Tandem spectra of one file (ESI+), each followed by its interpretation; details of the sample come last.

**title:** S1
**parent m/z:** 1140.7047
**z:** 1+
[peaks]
86.095 : 5 "C5H12N+"
213.160 : 3
472.302 : 2
478.303 : 1
511.317 : 1
532.341 : 6
613.381 : 3
700.423 : 2
714.430 : 1
729.439 : 2
808.435 : 2
825.443 : 2
827.471 : 2
829.491 : 1
830.453 : 2
843.471 : 3
845.321 : 1
922.572 : 2
974.605 : 2
985.510 : 3
1077.582 : 1
1078.402 : 3
1084.608 : 3
1104.681 : 3
1105.700 : 1
1112.137 : 1
1122.699 : 6 "C54H93N13NaO11+ loss of H2O"
1123.693 : 3 "C54H92N12NaO12+ loss of NH3"
1140.714 : 100 "C54H95N13NaO12+ precursor"
$$$$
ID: Best ion formula, uncertain: C54H95N13NaO12+. RT 2.7 min.

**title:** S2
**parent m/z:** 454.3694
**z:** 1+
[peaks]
57.071 : 34
71.083 : 29
89.060 : 100 "C4H9O2+"
99.115 : 10
100.118 : 4
117.092 : 4 "C6H13O2+"
133.085 : 41 "C6H13O3+"
135.076 : 5
177.118 : 6
240.157 : 6 "C13H22NO3+"
283.167 : 20
287.255 : 4
291.919 : 6
343.154 : 6
351.144 : 9
387.186 : 11
416.189 : 13
$$$$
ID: Ion C23H52NO7+, likely [M+NH4]+ of C23H48O7; structure open. This scan alone may not settle the call. RT 2.5 min.
Structure candidates for C23H48O7 [M+NH4]+, most likely first: CCCCCCCCCCCOCCOCCOCCOCCOCCOCCO (19%) | other (81%)

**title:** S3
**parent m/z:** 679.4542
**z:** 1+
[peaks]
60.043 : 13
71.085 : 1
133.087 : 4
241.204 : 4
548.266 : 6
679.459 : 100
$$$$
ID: Best ion formula, uncertain: C33H68NaO12+. Another ion of the same compound would help confirm this. RT 2.4 min.

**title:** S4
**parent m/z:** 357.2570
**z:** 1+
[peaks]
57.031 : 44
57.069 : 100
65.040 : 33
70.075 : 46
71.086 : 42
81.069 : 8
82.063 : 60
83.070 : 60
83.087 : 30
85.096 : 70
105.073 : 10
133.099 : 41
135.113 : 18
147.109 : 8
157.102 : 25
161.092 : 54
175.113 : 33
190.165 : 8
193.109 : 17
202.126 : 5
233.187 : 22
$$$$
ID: Best ion formula, uncertain: C18H38NaO5+. Another ion of the same compound would help confirm this. RT 2.4 min.

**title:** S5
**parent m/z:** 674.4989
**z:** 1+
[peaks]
55.054 : 12 "C4H7+"
57.070 : 51 "C4H9+"
58.073 : 7
71.086 : 42 "C5H11+"
72.095 : 5
73.026 : 4
73.065 : 12 "C4H9O+"
85.100 : 48 "C6H13+"
86.974 : 3
89.060 : 100 "C4H9O2+"
90.060 : 5
117.093 : 18
133.086 : 50 "C6H13O3+"
134.090 : 3
155.181 : 6
161.111 : 8
162.108 : 9
165.082 : 4
177.163 : 7 "C13H21+"
199.202 : 4
311.258 : 2
339.747 : 6
417.220 : 4
591.404 : 9
$$$$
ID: Tentatively CCCCCCCCCCCOCCOCCOCCOCCOCCOCCOCCOCCOCCOCCOCCO or a related isomer (C33H68O12, [M+NH4]+). RT 2.4 min.
Structure candidates for C33H68O12 [M+NH4]+, most likely first: CCCCCCCCCCCOCCOCCOCCOCCOCCOCCOCCOCCOCCOCCOCCO (62%) | other (38%)

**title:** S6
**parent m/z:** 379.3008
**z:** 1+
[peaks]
57.069 : 22 "C4H9+"
58.073 : 6
69.069 : 9 "C5H9+"
71.084 : 46 "C5H11+"
83.084 : 5
85.062 : 5
85.102 : 15 "C6H13+"
89.059 : 100 "C4H9O2+"
117.089 : 14 "C6H13O2+"
133.082 : 15
134.087 : 12
135.089 : 7
177.109 : 4
212.981 : 9
239.149 : 4 "C10H23O6+ loss of C10H20"
299.153 : 3
305.248 : 7
326.172 : 6
$$$$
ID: Best ion formula, uncertain: C20H43O6+. RT 2.4 min.
Structure candidates for C20H42O6 [M+H]+, most likely first: 2-[2-[2-[2-(2-decoxyethoxy)ethoxy]ethoxy]ethoxy]ethanol, CCCCCCCCCCOCCOCCOCCOCCOCCO (21%) | other (79%)

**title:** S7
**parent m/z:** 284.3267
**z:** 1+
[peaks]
57.071 : 15 "C4H9+"
58.071 : 14
60.081 : 100 "C3H10N+"
61.083 : 7
71.085 : 10 "C5H11+"
87.028 : 2
254.170 : 4
284.326 : 6
$$$$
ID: Likely cetrimonium, CCCCCCCCCCCCCCCC[N+](C)(C)C or a close isomer (C19H42N, [M]+). RT 2.9 min.
Structure candidates for C19H42N [M]+, most likely first: cetrimonium, CCCCCCCCCCCCCCCC[N+](C)(C)C (77%) | other (23%)

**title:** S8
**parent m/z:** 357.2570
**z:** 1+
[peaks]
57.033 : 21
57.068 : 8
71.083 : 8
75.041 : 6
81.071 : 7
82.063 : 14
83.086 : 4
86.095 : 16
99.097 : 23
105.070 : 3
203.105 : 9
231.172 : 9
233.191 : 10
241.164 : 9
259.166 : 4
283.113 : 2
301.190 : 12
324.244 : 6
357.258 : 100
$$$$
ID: Small ions: 86.095 C5H12N+, 83.086 C6H11+, 81.071 C6H9+, 57.068 C4H9+, 57.033 C3H5O+. Often a marker: 86.095 (leucine or isoleucine immonium); isomers are possible. RT 2.4 min.

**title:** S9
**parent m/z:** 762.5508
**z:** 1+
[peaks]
57.070 : 38 "C4H9+"
64.978 : 8
71.085 : 40 "C5H11+"
72.087 : 13
85.099 : 28
86.104 : 8
87.045 : 33 "C4H7O2+"
89.058 : 91 "C4H9O2+"
91.060 : 8
91.073 : 4
95.082 : 10
113.129 : 2
114.132 : 15
117.091 : 21 "C6H13O2+"
133.083 : 100
133.833 : 3
161.098 : 11
177.108 : 16
385.175 : 7
399.290 : 5 "C26H39O3+"
520.307 : 3
$$$$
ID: Ion C37H80NO14+, likely [M+NH4]+ of C37H76O14; structure open. This scan alone may not settle the call. RT 2.4 min.
Structure candidates for C37H76O14 [M+NH4]+, most likely first: CCCCCCCCCCCOCCOCCOCCOCCOCCOCCOCCOCCOCCOCCOCCOCCOCCO (33%) | other (67%)

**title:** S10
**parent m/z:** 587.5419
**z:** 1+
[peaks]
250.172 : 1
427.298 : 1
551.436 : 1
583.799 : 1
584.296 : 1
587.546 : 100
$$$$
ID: The ion is C36H72N2NaO2+. Another ion of the same compound would help confirm this. RT 3.0 min.

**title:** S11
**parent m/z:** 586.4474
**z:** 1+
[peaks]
55.055 : 8 "C4H7+"
86.105 : 3
89.059 : 39 "C4H9O2+"
117.088 : 3
177.111 : 20 "C8H17O4+"
287.253 : 2
330.155 : 5
375.450 : 3
415.261 : 8
417.686 : 3
569.420 : 8 "C29H61O10+ loss of NH3"
570.419 : 10 "C28H60NO10+ loss of CH4"
571.419 : 6
575.516 : 5
583.800 : 6
586.450 : 100 "C29H64NO10+ precursor"
$$$$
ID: Best ion formula, uncertain: C29H64NO10+. This scan alone may not settle the call. RT 2.5 min.

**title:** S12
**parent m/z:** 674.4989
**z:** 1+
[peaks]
85.099 : 3
87.042 : 4 "C4H7O2+"
89.059 : 3 "C4H9O2+"
113.132 : 4 "C8H17+"
133.082 : 2
162.118 : 1
177.112 : 5 "C8H17O4+"
199.203 : 1
243.228 : 3
287.254 : 1
310.186 : 1 "C13H28NO7+"
353.207 : 4 "C23H29O3+"
555.311 : 1
629.665 : 2
657.478 : 7 "C33H69O12+ loss of NH3"
659.401 : 3
659.493 : 1
674.505 : 100 "C33H72NO12+ precursor"
$$$$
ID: Ion C33H72NO12+, likely [M+NH4]+ of C33H68O12; structure open. This scan alone may not settle the call. RT 2.4 min.
Structure candidates for C33H68O12 [M+NH4]+, most likely first: CCCCCCCCCCCOCCOCCOCCOCCOCCOCCOCCOCCOCCOCCOCCO (29%) | other (71%)

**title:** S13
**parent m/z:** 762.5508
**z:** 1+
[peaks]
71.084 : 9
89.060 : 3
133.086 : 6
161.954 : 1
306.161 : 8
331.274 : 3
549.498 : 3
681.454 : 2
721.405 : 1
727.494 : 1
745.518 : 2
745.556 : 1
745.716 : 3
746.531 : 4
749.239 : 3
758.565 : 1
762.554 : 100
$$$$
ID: Best ion formula, uncertain: C37H80NO14+. This scan alone may not settle the call. RT 2.4 min.

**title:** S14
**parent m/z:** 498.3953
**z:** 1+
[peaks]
57.069 : 100 "C4H9+"
71.085 : 49 "C5H11+"
73.065 : 23 "C4H9O+"
74.067 : 8
83.084 : 10 "C6H11+"
85.100 : 28 "C6H13+"
87.044 : 14 "C4H7O2+"
89.060 : 84 "C4H9O2+"
102.054 : 5
121.099 : 10 "C9H13+"
133.085 : 24 "C6H13O3+"
134.086 : 10
$$$$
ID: Tentatively CCCCCCCCCCCOCCOCCOCCOCCOCCOCCOCCO or a related isomer (C25H52O8, [M+NH4]+). RT 2.5 min.
Structure candidates for C25H52O8 [M+NH4]+, most likely first: CCCCCCCCCCCOCCOCCOCCOCCOCCOCCOCCO (55%) | other (45%)

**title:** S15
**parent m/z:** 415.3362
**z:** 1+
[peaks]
57.033 : 9 "C3H5O+"
57.069 : 3 "C4H9+"
69.068 : 5
71.083 : 3
75.042 : 9 "C3H7O2+"
81.071 : 6 "C6H9+"
85.065 : 3 "C5H9O+"
85.101 : 6 "C6H13+"
87.043 : 9 "C4H7O2+"
95.087 : 6
97.097 : 3
109.099 : 5 "C8H13+"
131.069 : 18 "C6H11O3+"
151.145 : 6
167.175 : 2
249.254 : 4
267.264 : 23
268.272 : 4
341.310 : 6
342.309 : 2
363.173 : 4
397.311 : 1
415.340 : 100 "C24H47O5+ precursor"
$$$$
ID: The ion is C24H47O5+. This scan alone may not settle the call. RT 2.8 min.

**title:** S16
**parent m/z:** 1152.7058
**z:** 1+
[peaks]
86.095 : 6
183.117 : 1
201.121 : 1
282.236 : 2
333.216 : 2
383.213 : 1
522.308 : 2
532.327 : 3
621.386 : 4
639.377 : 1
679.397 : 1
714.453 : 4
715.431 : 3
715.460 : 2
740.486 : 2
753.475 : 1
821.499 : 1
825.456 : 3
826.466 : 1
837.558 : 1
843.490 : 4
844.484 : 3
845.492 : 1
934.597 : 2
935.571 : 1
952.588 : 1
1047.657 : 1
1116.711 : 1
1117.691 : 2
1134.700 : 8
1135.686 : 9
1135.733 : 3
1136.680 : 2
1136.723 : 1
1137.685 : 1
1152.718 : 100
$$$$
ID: Mass differences fit NH3 to 1135.686, H2O to 1134.700. Small ions: 86.095 C5H12N+. Often a marker: 86.095 (leucine or isoleucine immonium); isomers are possible. RT 2.7 min.

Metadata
Organism or sample type: Antarctic bacteria
Acquired on: Agilent QTOF
Study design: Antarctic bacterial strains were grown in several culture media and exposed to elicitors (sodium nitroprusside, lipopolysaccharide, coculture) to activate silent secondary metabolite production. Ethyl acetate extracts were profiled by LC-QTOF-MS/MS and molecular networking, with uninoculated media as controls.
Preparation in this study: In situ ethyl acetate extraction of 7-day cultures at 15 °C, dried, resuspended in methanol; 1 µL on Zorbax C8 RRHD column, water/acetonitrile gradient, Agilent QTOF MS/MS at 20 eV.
Treatment: sodium nitroprusside (SNP)
Medium: YES
Study: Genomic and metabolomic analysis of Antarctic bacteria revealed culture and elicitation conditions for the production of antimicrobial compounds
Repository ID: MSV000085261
